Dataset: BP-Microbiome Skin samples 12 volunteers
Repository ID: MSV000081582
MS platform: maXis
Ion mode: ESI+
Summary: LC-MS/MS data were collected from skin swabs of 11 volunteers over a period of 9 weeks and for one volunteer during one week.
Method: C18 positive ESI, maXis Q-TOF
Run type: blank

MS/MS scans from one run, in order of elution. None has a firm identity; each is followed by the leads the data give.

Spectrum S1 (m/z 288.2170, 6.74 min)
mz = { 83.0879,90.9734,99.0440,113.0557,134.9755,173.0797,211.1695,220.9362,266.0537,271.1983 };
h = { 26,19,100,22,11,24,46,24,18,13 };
ion = ["","","C5H7O2+","","","C8H13O4+","C13H23O2+ (C2H7NO2 lost)","","",""]
Ion formula probably C15H30NO4+.

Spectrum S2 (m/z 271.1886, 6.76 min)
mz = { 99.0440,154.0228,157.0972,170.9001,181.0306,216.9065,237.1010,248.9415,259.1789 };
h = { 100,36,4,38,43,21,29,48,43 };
Ion formula probably C15H27O4+. This ion alone may not settle the call. Much of the strong signal is not assigned to this ion.

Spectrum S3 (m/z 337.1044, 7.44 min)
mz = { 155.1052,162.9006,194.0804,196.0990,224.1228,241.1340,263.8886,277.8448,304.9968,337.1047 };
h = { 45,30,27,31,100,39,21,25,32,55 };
Tentative formulas, best first: C16H21N2O2S2+ (score 0.09, explains 51%).

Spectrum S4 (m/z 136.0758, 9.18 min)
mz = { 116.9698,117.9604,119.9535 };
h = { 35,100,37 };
Ion formula probably C8H10NO+. Much of the strong signal is not assigned to this ion.

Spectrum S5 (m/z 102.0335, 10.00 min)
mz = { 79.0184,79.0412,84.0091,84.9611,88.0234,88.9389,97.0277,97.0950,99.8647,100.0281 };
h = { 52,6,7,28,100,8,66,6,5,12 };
Not annotated.
